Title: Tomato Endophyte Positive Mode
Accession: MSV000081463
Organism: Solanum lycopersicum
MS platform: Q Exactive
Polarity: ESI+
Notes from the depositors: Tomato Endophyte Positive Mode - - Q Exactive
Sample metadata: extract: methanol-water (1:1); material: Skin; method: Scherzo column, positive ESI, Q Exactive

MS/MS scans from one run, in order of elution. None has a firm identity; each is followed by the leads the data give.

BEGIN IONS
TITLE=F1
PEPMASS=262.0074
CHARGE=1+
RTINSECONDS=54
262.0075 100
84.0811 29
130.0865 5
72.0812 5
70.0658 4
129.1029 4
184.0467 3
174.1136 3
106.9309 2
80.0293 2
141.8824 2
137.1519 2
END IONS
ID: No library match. Formula candidates: C9H13BrNO3+, score 0.14.

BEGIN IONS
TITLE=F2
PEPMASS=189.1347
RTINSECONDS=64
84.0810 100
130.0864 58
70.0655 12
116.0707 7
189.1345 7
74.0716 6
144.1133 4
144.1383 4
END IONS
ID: Composition C7H17N4O2+; not identified further. Likely class: Carboxylic acids and derivatives. This scan alone may not settle the call. Estimated probability 0.97.
Peak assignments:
m/z 70.0655 C4H8N+ loss of C3H9N3O2
m/z 84.0810 C5H10N+ loss of C2H7N3O2
m/z 116.0707 C5H10NO2+ loss of C2H7N3
m/z 130.0864 C6H12NO2+ loss of CH5N3
m/z 189.1345 C7H17N4O2+ (precursor)

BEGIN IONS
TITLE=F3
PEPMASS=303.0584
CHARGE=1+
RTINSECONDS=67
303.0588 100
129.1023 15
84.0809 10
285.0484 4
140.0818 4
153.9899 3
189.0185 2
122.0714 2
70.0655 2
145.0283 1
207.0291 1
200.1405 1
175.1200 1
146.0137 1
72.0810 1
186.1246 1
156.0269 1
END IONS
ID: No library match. Formula candidates: C9H16KN2O7+, score 0.48; C7H16N2O9P+, score 0.20; C10H15N4O3S2+, score 0.13. Mass differences fit H2O to 285.0484. Fragments with one fitting formula: 140.0818 C6H10N3O+, 122.0714 C6H8N3+, 84.0809 C5H10N+, 72.0810 C4H10N+, 70.0655 C4H8N+. Possible markers: 84.0809 (lysine or pipecolate immonium).

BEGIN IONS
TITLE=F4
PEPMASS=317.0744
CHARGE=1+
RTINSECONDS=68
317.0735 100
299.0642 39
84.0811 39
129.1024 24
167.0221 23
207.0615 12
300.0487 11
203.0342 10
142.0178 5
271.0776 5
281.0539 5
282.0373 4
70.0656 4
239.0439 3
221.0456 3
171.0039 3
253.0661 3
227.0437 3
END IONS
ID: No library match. Formula candidates: C8H18N2O9P+, score 0.55; C13H14N2NaO6+, score 0.36. Top candidate: [M+H]+ of C8H17N2O9P. Assuming C8H18N2O9P+: fragments: 300.0487 C8H15NO9P+, 299.0642 C8H16N2O8P+, 282.0373 C8H13NO8P+, 281.0539 C8H14N2O7P+, 239.0439 C6H12N2O6P+, 227.0437 C5H12N2O6P+, 207.0615 C6H11N2O6+, 171.0039 C5H3N2O5+, 167.0221 C3H8N2O4P+, 129.1024 C6H13N2O+, 84.0811 C5H10N+, 70.0656 C4H8N+. Mass differences fit NH3 to 300.0487, H2O to 299.0642, 2 H2O to 281.0539.

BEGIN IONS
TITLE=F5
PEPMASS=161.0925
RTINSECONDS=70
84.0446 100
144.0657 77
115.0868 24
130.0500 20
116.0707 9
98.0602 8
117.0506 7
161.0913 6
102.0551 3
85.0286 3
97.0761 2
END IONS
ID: [M+H]+ of C6H12N2O3; best candidate, uncertain: N5-methylglutamine, CNC(=O)CCC(N)C(=O)O. Likely class: Carboxylic acids and derivatives. Estimated probability 0.69.
Structure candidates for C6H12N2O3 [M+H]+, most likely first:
N5-methylglutamine, CNC(=O)CCC(N)C(=O)O (69%)
other (31%)
Peak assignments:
m/z 84.0446 C4H6NO+ loss of C2H7NO2
m/z 98.0602 C5H8NO+ loss of CH5NO2
m/z 115.0868 C5H11N2O+ loss of CH2O2
m/z 116.0707 C5H10NO2+ loss of CH3NO
m/z 130.0500 C5H8NO3+ loss of CH5N
m/z 144.0657 C6H10NO3+ loss of NH3
m/z 161.0913 C6H13N2O3+ (precursor)

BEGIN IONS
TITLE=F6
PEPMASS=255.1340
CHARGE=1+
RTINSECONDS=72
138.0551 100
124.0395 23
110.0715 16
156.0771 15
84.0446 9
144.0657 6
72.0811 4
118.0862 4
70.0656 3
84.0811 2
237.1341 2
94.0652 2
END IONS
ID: Best ion formula, uncertain: C12H19N2O4+. The call may need more than this one scan. Estimated probability 0.55.
Peak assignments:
m/z 72.0811 C4H10N+ loss of C8H9NO4
m/z 84.0446 C4H6NO+ loss of C8H13NO3
m/z 124.0395 C6H6NO2+ loss of C6H13NO2
m/z 138.0551 C7H8NO2+ loss of C5H11NO2
m/z 144.0657 C6H10NO3+ loss of C6H9NO

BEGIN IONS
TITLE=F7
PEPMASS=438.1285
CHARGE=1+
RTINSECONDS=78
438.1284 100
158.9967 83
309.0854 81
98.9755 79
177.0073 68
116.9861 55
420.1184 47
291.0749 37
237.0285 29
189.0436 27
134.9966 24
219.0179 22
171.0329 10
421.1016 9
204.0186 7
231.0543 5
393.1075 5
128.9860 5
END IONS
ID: Reads as metal adduct ion. Estimated probability 0.72.

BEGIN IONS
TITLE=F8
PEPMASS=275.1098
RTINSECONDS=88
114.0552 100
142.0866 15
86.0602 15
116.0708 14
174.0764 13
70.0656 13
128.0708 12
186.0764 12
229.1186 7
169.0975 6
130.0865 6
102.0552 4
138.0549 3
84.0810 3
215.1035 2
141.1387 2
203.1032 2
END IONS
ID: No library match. Formula candidates: C8H15N6O5+, score 0.16. Fragments with one fitting formula: 169.0975 C8H13N2O2+, 142.0866 C7H12NO2+, 130.0865 C6H12NO2+, 128.0708 C6H10NO2+, 116.0708 C5H10NO2+, 114.0552 C5H8NO2+, 86.0602 C4H8NO+, 70.0656 C4H8N+.

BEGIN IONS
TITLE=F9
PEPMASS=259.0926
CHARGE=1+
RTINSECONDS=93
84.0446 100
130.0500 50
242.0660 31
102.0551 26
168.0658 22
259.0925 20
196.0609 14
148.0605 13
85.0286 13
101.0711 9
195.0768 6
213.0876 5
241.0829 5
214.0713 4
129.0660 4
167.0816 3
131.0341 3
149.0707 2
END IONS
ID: Tentatively Glu-glu, NC(CCC(=O)O)C(=O)NC(CCC(=O)O)C(=O)O or a related isomer (C10H16N2O7, [M+H-H2O]+). Estimated probability 0.52.
Structure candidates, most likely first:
Glu-glu, NC(CCC(=O)O)C(=O)NC(CCC(=O)O)C(=O)O as [M+H-H2O]+ (32%)
PyroGlu-Glu, O=C(O)CCC(NC(=O)C1CCC(=O)N1)C(=O)O as [M+H]+ (17%)
.gamma.-Glutamyl-L-glutamic Acid, NC(CCC(=O)NC(CCC(=O)O)C(=O)O)C(=O)O as [M+H-H2O]+ (8%)
other (43%)
Peak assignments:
m/z 84.0446 C4H6NO+ loss of C6H9NO5
m/z 85.0286 C4H5O2+ loss of C6H10N2O4
m/z 101.0711 C4H9N2O+ loss of C6H6O5
m/z 102.0551 C4H8NO2+ loss of C6H7NO4
m/z 130.0500 C5H8NO3+ loss of C5H7NO3
m/z 148.0605 C5H10NO4+ loss of C5H5NO2
m/z 168.0658 C8H10NO3+ loss of C2H5NO3
m/z 195.0768 C9H11N2O3+ loss of CH2O2 + H2O
m/z 196.0609 C9H10NO4+ loss of CH5NO2
m/z 213.0876 C9H13N2O4+ loss of CH2O2
m/z 214.0713 C9H12NO5+ loss of CH3NO
m/z 241.0829 C10H13N2O5+ loss of H2O
m/z 242.0660 C10H12NO6+ loss of NH3
m/z 259.0925 C10H15N2O6+ (precursor)

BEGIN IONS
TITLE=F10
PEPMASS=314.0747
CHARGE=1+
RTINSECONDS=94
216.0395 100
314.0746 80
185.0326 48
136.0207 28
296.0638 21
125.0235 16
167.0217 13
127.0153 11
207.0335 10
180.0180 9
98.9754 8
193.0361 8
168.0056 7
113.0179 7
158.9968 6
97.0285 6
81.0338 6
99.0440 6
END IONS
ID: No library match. Formula candidates: C8H17N3O8P+, score 0.44; C13H13N3NaO5+, score 0.10. Mass differences fit H2O to 296.0638, C5H7NO3 to 185.0326. Fragments with one fitting formula: 125.0235 C6H5O3+, 99.0440 C5H7O2+, 97.0285 C5H5O2+, 81.0338 C5H5O+.

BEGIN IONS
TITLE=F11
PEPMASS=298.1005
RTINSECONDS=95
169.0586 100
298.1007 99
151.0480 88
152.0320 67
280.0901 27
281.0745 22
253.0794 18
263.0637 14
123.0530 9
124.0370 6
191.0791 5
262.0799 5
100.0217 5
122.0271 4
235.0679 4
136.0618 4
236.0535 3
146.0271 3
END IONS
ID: [M+Na]+ of C10H17N3O6; best candidate, uncertain: gamma-Glutamylglutamine, NC(=O)CCC(NC(=O)CCC(N)C(=O)O)C(=O)O. Estimated probability 0.68.
Structure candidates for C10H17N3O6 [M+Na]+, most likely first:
gamma-Glutamylglutamine, NC(=O)CCC(NC(=O)CCC(N)C(=O)O)C(=O)O (68%)
other (32%)
Peak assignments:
m/z 123.0530 C4H8N2NaO+ loss of C6H9NO5
m/z 124.0370 C4H7NNaO2+ loss of C6H10N2O4
m/z 151.0480 C5H8N2NaO2+ loss of C5H9NO4
m/z 152.0320 C5H7NNaO3+ loss of C5H10N2O3
m/z 169.0586 C5H10N2NaO3+ loss of C5H7NO3
m/z 191.0791 C8H12N2NaO2+ loss of C2H5NO4
m/z 253.0794 C9H14N2NaO5+ loss of CH3NO
m/z 280.0901 C10H15N3NaO5+ loss of H2O
m/z 281.0745 C10H14N2NaO6+ loss of NH3
m/z 298.1007 C10H17N3NaO6+ (precursor)

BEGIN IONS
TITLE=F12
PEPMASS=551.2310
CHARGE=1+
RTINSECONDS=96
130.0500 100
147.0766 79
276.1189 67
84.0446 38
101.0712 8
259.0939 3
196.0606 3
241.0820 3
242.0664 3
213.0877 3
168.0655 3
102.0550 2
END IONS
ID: Likely gamma-Glutamylglutamine, NC(=O)CCC(NC(=O)CCC(N)C(=O)O)C(=O)O or a close isomer (C10H17N3O6, [2M+H]+). Likely class: Carboxylic acids and derivatives. This ion alone may not settle the call. Estimated probability 0.73.
Peak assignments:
m/z 84.0446 C4H6NO+
m/z 101.0712 C4H9N2O+
m/z 130.0500 C5H8NO3+
m/z 147.0766 C5H11N2O3+
m/z 276.1189 C10H18N3O6+

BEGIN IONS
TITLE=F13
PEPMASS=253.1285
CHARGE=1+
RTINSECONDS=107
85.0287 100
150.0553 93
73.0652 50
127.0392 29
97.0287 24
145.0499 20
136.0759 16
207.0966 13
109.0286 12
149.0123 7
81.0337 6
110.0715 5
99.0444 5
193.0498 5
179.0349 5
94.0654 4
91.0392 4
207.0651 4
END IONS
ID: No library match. No confident formula. Mass differences fit C6H12O6 to 73.0652. Fragments with one fitting formula: 136.0759 C8H10NO+, 110.0715 C5H8N3+, 73.0652 C4H9O+. Possible markers: 136.0759 (tyrosine immonium).

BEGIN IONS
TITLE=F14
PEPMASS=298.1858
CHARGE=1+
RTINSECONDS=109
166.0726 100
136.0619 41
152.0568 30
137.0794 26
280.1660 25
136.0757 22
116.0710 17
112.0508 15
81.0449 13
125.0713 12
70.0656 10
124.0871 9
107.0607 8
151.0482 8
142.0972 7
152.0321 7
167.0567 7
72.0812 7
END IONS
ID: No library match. No confident formula. Fragments with one fitting formula: 167.0567 C6H7N4O2+, 166.0726 C6H8N5O+, 142.0972 C6H12N3O+, 136.0619 C5H6N5+, 125.0713 C6H9N2O+, 124.0871 C6H10N3+, 116.0710 C5H10NO2+, 112.0508 C4H6N3O+, 107.0607 C6H7N2+, 81.0449 C4H5N2+, 72.0812 C4H10N+, 70.0656 C4H8N+. Possible markers: 136.0619 (protonated adenine).

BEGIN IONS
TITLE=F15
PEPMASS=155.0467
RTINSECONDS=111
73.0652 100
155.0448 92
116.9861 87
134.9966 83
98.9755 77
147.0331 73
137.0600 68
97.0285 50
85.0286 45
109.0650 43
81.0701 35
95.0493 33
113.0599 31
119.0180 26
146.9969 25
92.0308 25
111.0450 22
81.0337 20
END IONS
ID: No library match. No confident formula. Fragments with one fitting formula: 97.0285 C5H5O2+, 85.0286 C4H5O2+, 81.0337 C5H5O+, 73.0652 C4H9O+.

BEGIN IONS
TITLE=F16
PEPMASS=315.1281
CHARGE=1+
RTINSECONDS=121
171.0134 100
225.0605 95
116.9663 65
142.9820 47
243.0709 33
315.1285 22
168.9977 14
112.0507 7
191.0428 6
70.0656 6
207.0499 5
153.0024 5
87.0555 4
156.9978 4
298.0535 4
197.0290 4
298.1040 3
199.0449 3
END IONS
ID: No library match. No confident formula. Fragments with one fitting formula: 112.0507 C4H6N3O+, 70.0656 C4H8N+.

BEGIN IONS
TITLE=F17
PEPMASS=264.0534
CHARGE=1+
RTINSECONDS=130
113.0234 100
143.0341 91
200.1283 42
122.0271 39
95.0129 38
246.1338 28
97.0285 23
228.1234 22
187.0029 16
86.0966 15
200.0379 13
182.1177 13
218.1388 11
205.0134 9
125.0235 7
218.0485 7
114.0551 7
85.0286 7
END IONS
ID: Best ion formula, uncertain: C9H14NO6S+. Estimated probability 0.72.
Peak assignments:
m/z 85.0286 C4H5O2+ loss of C5H9NO4S
m/z 86.0966 C5H12N+ loss of C4H2O6S
m/z 95.0129 C5H3O2+ loss of C4H11NO4S
m/z 97.0285 C5H5O2+ loss of C4H9NO4S
m/z 113.0234 C5H5O3+ loss of C4H9NO3S
m/z 114.0551 C5H8NO2+ loss of C4H6O4S
m/z 122.0271 C3H8NO2S+ loss of C6H6O4
m/z 125.0235 C6H5O3+ loss of C3H9NO3S
m/z 143.0341 C6H7O4+ loss of C3H7NO2S
m/z 200.0379 C8H10NO3S+ loss of CH2O2 + H2O
m/z 218.0485 C8H12NO4S+ loss of CH2O2

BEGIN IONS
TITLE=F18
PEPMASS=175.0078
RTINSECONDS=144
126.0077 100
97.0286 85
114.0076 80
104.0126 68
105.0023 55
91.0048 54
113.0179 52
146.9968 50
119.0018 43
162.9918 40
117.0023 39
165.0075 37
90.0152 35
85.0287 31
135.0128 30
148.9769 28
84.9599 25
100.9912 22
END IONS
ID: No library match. No confident formula. Fragments with one fitting formula: 97.0286 C5H5O2+, 85.0287 C4H5O2+.

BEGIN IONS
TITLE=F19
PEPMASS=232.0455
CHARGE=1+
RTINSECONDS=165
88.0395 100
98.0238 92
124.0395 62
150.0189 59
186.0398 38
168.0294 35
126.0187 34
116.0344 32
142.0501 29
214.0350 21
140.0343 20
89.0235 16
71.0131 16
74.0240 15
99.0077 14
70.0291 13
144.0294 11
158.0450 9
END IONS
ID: Tentatively 2-[(3-carboxy-2-hydroxypropanoyl)amino]butanedioic acid, O=C(O)CC(O)C(=O)NC(CC(=O)O)C(=O)O or a related isomer (C8H11NO8, [M+H-H2O]+). Estimated probability 0.51.
Structure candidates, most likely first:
2-[(3-carboxy-2-hydroxypropanoyl)amino]butanedioic acid, O=C(O)CC(O)C(=O)NC(CC(=O)O)C(=O)O as [M+H-H2O]+ (35%)
2-(3-hydroxy-2,5-dioxopyrrolidin-1-yl)butanedioic acid, O=C(O)CC(C(=O)O)N1C(=O)CC(O)C1=O as [M+H]+ (4%)
other (61%)
Peak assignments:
m/z 70.0291 C3H4NO+ loss of C5H6O6
m/z 71.0131 C3H3O2+ loss of C5H7NO5
m/z 74.0240 C2H4NO2+ loss of C6H6O5
m/z 88.0395 C3H6NO2+ loss of C5H4O5
m/z 89.0235 C3H5O3+ loss of C5H5NO4
m/z 98.0238 C4H4NO2+ loss of C4H6O5
m/z 99.0077 C4H3O3+ loss of C4H7NO4
m/z 116.0344 C4H6NO3+ loss of C4H4O4
m/z 124.0395 C6H6NO2+ loss of C2H4O5
m/z 126.0187 C5H4NO3+ loss of C3H6O4
m/z 140.0343 C6H6NO3+ loss of C2H4O4
m/z 142.0501 C6H8NO3+ loss of C2H2O4
m/z 144.0294 C5H6NO4+ loss of C3H4O3
m/z 150.0189 C7H4NO3+ loss of CH6O4
m/z 158.0450 C6H8NO4+ loss of C2H2O3
m/z 168.0294 C7H6NO4+ loss of CH2O2 + H2O
m/z 186.0398 C7H8NO5+ loss of CH2O2
m/z 214.0350 C8H8NO6+ loss of H2O

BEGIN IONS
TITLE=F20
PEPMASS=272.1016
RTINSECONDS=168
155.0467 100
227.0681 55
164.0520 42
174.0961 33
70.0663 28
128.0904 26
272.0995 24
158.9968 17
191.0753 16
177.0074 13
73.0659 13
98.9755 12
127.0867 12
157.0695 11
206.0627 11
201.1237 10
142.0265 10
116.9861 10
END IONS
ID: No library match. No confident formula. Fragments with one fitting formula: 127.0867 C6H11N2O+.

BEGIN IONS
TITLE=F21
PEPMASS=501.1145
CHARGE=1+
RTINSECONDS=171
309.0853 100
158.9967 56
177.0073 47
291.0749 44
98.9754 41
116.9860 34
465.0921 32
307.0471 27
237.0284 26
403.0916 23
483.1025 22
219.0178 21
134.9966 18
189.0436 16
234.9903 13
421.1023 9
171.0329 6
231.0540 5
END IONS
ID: Reads as metal adduct ion. Estimated probability 0.53.

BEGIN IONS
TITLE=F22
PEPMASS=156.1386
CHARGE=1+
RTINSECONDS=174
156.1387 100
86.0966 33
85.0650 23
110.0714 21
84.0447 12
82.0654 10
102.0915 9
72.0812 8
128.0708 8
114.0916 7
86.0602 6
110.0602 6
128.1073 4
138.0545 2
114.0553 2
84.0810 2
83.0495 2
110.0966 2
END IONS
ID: Best ion formula, uncertain: C9H18NO+. Estimated probability 0.78.
Peak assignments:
m/z 72.0812 C4H10N+ loss of C5H8O
m/z 82.0654 C5H8N+ loss of C4H10O
m/z 83.0495 C5H7O+ loss of C4H11N
m/z 84.0447 C4H6NO+ loss of C5H12
m/z 84.0810 C5H10N+ loss of C4H8O
m/z 85.0650 C5H9O+ loss of C4H9N
m/z 86.0602 C4H8NO+ loss of C5H10
m/z 86.0966 C5H12N+ loss of C4H6O
m/z 102.0915 C5H12NO+ loss of C4H6
m/z 110.0966 C7H12N+ loss of C2H6O
m/z 114.0916 C6H12NO+ loss of C3H6
m/z 128.1073 C7H14NO+ loss of C2H4
m/z 156.1387 C9H18NO+ (precursor)

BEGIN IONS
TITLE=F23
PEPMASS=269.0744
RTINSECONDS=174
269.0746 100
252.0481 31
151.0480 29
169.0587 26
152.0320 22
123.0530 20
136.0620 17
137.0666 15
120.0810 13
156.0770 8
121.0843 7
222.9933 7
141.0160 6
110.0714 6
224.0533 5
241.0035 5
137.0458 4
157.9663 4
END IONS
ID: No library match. Formula candidates: C9H14N2NaO6+, score 0.52. Top candidate: [M+Na]+ of C9H14N2O6. Assuming C9H14N2NaO6+: fragments: 252.0481 C9H11NNaO6+, 224.0533 C8H11NNaO5+, 169.0587 C5H10N2NaO3+, 152.0320 C5H7NNaO3+, 151.0480 C5H8N2NaO2+, 141.0160 C4H6NaO4+, 123.0530 C4H8N2NaO+, 120.0810 C8H10N+. Mass differences fit NH3 to 252.0481, CH3NO to 224.0533.

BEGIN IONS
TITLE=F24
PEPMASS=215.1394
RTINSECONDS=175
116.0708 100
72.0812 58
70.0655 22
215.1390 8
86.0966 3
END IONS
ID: Likely Valylproline, CC(C)C(N)C(=O)N1CCCC1C(=O)O or a close isomer (C10H18N2O3, [M+H]+). Estimated probability 0.77.
Structure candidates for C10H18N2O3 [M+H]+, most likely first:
Valylproline, CC(C)C(N)C(=O)N1CCCC1C(=O)O (77%)
other (23%)
Peak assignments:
m/z 70.0655 C4H8N+ loss of C6H11NO3
m/z 72.0812 C4H10N+ loss of C6H9NO3
m/z 116.0708 C5H10NO2+ loss of C5H9NO
m/z 215.1390 C10H19N2O3+ (precursor)

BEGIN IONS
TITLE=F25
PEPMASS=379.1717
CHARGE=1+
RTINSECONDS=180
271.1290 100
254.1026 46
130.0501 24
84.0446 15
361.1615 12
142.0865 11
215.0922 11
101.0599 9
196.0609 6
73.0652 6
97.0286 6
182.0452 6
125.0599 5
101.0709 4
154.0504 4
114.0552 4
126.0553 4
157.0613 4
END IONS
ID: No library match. Formula candidates: C15H27N2O9+, score 0.88. Top candidate: [M+H]+ of C15H26N2O9. Assuming C15H27N2O9+: peaks explained: 361.1615 C15H25N2O8+, 271.1290 C12H19N2O5+, 254.1026 C12H16NO5+, 215.0922 C10H15O5+, 196.0609 C9H10NO4+, 182.0452 C8H8NO4+, 154.0504 C7H8NO3+, 142.0865 C7H12NO2+, 130.0501 C5H8NO3+, 125.0599 C7H9O2+, 114.0552 C5H8NO2+, 101.0709 C4H9N2O+, 101.0599 C5H9O2+, 97.0286 C5H5O2+, 84.0446 C4H6NO+, 73.0652 C4H9O+. Mass differences fit H2O to 361.1615.
